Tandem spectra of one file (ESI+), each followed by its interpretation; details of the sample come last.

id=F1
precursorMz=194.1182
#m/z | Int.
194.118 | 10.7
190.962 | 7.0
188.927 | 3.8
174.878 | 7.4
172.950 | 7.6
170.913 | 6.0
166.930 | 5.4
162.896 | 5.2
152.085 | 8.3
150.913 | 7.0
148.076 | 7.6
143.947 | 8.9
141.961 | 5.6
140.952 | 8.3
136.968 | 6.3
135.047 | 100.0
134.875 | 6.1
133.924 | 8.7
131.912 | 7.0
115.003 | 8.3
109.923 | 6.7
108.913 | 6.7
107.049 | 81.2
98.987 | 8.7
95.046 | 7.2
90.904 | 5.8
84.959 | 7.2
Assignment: Ion formula C11H16NO2+; adduct and structure open. A better scan would help confirm this. Much of the strong signal is not assigned to this ion. RT = 252 s

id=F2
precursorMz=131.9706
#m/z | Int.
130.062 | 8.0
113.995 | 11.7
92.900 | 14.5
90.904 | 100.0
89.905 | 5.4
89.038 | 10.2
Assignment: Reads as inorganic or metal-containing ion. Confidence 0.65. RT = 261 s

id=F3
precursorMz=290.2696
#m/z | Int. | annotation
290.271 | 39.4 | C16H36NO3+ (precursor)
284.112 | 3.5 | 
279.985 | 6.0 | 
272.262 | 4.5 | 
271.063 | 4.1 | 
247.089 | 5.7 | 
243.254 | 11.5 | 
242.248 | 100.0 | C15H32NO+ loss of CH4O2
237.912 | 4.7 | 
224.943 | 4.9 | 
216.890 | 3.0 | 
216.041 | 6.6 | 
214.930 | 5.4 | 
202.110 | 6.1 | 
201.126 | 5.6 | 
181.995 | 5.8 | 
181.089 | 6.1 | 
180.003 | 4.2 | 
170.965 | 6.2 | 
166.906 | 5.3 | 
160.921 | 3.5 | 
150.102 | 6.3 | 
139.004 | 5.0 | 
131.036 | 4.2 | 
118.087 | 15.9 | 
88.074 | 24.6 | 
84.959 | 16.9 | 
76.928 | 3.8 | 
Assignment: Ion formula C16H36NO3+; adduct and structure open. A better scan would help confirm this. Confidence 0.95. RT = 268 s

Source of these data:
Instrument: maXis
Study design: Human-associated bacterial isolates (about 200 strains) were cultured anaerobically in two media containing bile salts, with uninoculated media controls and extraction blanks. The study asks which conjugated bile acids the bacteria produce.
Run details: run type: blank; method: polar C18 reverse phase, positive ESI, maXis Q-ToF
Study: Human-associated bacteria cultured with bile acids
